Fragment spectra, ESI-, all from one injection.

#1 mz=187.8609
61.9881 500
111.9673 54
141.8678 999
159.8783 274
Reads as inorganic or metal-containing ion. A better scan would help confirm this. It comes off at 239 s. CE 35.

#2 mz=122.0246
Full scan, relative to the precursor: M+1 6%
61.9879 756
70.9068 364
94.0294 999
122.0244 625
Ion formula C6H4NO2-; adduct and structure open. It comes off at 240 s. CE 35.

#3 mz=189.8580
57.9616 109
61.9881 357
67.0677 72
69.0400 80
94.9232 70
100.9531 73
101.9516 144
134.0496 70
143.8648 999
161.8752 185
Reads as inorganic or metal-containing ion. It comes off at 240 s. CE 35.

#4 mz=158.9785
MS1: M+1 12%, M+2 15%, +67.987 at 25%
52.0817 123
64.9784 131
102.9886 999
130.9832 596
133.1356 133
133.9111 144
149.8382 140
Reads as magnesium adduct ion (MgC3H3O6-). A better scan would help confirm this. It comes off at 240 s. CE 35.

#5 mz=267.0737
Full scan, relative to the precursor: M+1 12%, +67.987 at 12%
71.0282 34
72.9141 42
73.0028 39
135.0309 999 C5H3N4O-
164.0383 39
186.8736 58
220.8440 37
221.8423 446
264.7127 40
267.0733 139 C10H11N4O5- precursor
[M-H]- of C10H12N4O5; best candidate, uncertain: Inosine, O=c1nc[nH]c2c1ncn2C1OC(CO)C(O)C1O. It comes off at 241 s. CE 35.
Structure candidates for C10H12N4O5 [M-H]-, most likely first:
Inosine, O=c1nc[nH]c2c1ncn2C1OC(CO)C(O)C1O 0.67
Allopurinol riboside, OCC1OC(n2ncc3c(O)ncnc32)C(O)C1O 0.10
2-(hydroxymethyl)-5-(2-hydroxypurin-9-yl)oxolane-3,4-diol, O=c1nc2c(c[nH]1)ncn2C1OC(CO)C(O)C1O 0.05
2-(hydroxymethyl)-5-(7H-purin-6-yloxy)oxolane-3,4-diol, OCC1OC(Oc2ncnc3nc[nH]c23)C(O)C1O 0.05
2-(6-hydroxypurin-9-yl)oxane-3,4,5-triol, Oc1ncnc2c1ncn2C1OCC(O)C(O)C1O 0.04
something else 0.09

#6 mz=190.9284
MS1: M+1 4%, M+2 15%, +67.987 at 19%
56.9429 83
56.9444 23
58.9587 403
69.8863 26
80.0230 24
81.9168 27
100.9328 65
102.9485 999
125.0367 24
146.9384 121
Reads as inorganic or metal-containing ion. It comes off at 241 s. CE 35.

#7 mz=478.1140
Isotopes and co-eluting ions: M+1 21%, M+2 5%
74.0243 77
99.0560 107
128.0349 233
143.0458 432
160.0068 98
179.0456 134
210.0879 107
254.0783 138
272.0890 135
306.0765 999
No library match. Tentative formulas, best first: C17H24N3O11S- 0.28. It comes off at 241 s. CE 35.

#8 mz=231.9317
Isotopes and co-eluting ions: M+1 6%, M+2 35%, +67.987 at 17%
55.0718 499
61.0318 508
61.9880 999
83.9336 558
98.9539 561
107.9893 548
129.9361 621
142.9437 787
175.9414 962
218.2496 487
Reads as inorganic or metal-containing ion. A better scan would help confirm this. It comes off at 241 s. CE 35.

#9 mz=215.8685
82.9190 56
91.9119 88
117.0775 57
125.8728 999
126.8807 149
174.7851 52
Reads as inorganic or metal-containing ion. It comes off at 242 s. CE 35.

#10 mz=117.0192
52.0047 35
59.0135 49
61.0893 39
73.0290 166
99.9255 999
Ion formula C4H5O4-; adduct and structure open. Much of the strong signal is not assigned to this ion. The spectrum may be mixed. It comes off at 242 s. CE 35.

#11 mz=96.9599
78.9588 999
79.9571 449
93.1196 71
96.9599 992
Reads as inorganic or metal-containing ion. A better scan would help confirm this. It comes off at 242 s. CE 35.

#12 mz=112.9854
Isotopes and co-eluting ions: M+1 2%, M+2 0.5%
68.9955 999 CF3- loss of CO2
84.9903 23
112.9851 21 C2F3O2- precursor
[M-H]- of C2HF3O2; best candidate, uncertain: Trifluoroacetic acid, O=C(O)C(F)(F)F. It comes off at 242 s. CE 35.
Structure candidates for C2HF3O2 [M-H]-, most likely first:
Trifluoroacetic acid, O=C(O)C(F)(F)F 0.51
something else 0.49

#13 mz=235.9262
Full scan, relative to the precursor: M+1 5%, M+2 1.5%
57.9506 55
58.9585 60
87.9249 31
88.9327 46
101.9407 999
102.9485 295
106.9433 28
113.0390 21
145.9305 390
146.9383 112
Reads as inorganic or metal-containing ion. It comes off at 242 s. CE 35.

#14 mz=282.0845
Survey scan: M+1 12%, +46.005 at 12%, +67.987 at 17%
73.0278 308
87.9329 389
133.0155 524
150.0418 999 C5H4N5O-
168.0606 305
Tentatively Guanosine, Nc1nc2c(ncn2C2OC(CO)C(O)C2O)c(=O)[nH]1 or a related isomer (C10H13N5O5, [M-H]-). It comes off at 243 s. CE 35.
Structure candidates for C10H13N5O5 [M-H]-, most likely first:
Guanosine, Nc1nc2c(ncn2C2OC(CO)C(O)C2O)c(=O)[nH]1 0.34
Crotonoside, Nc1nc(O)nc2c1ncn2C1OC(CO)C(O)C1O 0.09
9-pentofuranosyl-9H-purin-6-amine 1-oxide, N=c1c2ncn(C3OC(CO)C(O)C3O)c2ncn1O 0.03
something else 0.54

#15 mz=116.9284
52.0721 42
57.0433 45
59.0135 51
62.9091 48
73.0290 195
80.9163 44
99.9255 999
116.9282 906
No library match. No formula scored well. It comes off at 243 s. CE 35.

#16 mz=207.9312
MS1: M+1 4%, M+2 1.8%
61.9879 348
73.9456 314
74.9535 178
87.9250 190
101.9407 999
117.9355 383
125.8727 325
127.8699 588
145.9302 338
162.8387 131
Reads as inorganic or metal-containing ion. It comes off at 243 s. CE 35.

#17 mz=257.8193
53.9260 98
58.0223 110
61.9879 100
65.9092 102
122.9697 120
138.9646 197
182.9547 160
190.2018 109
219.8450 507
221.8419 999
Reads as inorganic or metal-containing ion. It comes off at 243 s. CE 35.

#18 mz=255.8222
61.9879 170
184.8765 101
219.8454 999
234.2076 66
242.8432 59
Reads as inorganic or metal-containing ion. A better scan would help confirm this. It comes off at 243 s. CE 35.

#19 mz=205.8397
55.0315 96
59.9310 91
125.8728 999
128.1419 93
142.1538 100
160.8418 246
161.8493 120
Reads as inorganic or metal-containing ion. It comes off at 243 s. CE 35.

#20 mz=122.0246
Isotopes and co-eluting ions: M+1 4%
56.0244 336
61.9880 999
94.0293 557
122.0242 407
Best ion formula, uncertain: C6H4NO2-. A better scan would help confirm this. Much of the strong signal is not assigned to this ion. It comes off at 245 s. CE 35.

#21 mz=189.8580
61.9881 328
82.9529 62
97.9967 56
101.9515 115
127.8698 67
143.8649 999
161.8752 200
Reads as inorganic or metal-containing ion. It comes off at 245 s. CE 35.

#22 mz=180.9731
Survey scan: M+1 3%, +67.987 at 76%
90.9040 162
92.9196 999
92.9934 596
112.9851 590 C2F3O2- loss of CHNaO2
136.9831 431 C2HF3NaO2- loss of CO2
137.8912 134
Ion formula C3HF3NaO4-; adduct and structure open. This ion alone may not settle the call. It comes off at 245 s. CE 35.

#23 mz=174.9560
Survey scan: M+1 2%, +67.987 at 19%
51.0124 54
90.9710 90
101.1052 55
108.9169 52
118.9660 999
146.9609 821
Reads as calcium adduct ion (CaC3H3O6-). It comes off at 246 s. CE 35.

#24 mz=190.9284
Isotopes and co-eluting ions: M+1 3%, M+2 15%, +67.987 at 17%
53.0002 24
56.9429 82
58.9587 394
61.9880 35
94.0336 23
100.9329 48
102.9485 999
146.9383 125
Reads as inorganic or metal-containing ion. It comes off at 246 s. CE 35.

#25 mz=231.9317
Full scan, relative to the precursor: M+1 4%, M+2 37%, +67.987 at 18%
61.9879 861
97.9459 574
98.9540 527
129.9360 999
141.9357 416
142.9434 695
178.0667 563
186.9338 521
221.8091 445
Reads as inorganic or metal-containing ion. It comes off at 246 s. CE 35.

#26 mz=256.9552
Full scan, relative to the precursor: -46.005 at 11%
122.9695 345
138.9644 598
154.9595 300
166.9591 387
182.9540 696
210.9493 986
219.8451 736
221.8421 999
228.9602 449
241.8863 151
Reads as inorganic or metal-containing ion. It comes off at 246 s. CE 35.

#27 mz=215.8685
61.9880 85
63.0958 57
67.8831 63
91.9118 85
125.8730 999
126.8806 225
Reads as inorganic or metal-containing ion. It comes off at 247 s. CE 35.

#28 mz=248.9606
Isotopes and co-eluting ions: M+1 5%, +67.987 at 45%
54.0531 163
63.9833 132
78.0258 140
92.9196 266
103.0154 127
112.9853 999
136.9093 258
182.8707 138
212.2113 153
Reads as inorganic or metal-containing ion. A better scan would help confirm this. It comes off at 247 s. CE 35.

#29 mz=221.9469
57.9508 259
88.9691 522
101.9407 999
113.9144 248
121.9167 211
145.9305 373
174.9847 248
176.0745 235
Reads as inorganic or metal-containing ion. It comes off at 247 s. CE 35.

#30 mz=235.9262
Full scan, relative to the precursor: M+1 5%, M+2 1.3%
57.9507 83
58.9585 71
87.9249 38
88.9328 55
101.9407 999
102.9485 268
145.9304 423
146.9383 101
Reads as inorganic or metal-containing ion. It comes off at 248 s. CE 35.

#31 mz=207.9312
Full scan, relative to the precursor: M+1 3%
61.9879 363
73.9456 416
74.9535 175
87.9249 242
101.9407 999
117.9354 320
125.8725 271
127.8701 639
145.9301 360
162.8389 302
Reads as inorganic or metal-containing ion. It comes off at 248 s. CE 35.

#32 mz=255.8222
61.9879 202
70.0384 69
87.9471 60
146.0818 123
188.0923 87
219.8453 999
Reads as inorganic or metal-containing ion. A better scan would help confirm this. It comes off at 248 s. CE 35.

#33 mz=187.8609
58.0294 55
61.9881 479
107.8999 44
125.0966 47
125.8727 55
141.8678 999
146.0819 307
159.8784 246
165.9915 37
Reads as inorganic or metal-containing ion. A better scan would help confirm this. It comes off at 249 s. CE 35.

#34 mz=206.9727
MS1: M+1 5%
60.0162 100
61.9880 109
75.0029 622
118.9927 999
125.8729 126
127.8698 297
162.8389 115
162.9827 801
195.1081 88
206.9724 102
Reads as inorganic or metal-containing ion. It comes off at 250 s. CE 35.

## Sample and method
Organism: Vibrio cholerae
MS platform: Thermo Fusion Orbitrap
Material: bacterial cells
Strain: N16961 background
Genotype: wild type
Method: rp neg
Sample: sample source: Bacterial origin
Study: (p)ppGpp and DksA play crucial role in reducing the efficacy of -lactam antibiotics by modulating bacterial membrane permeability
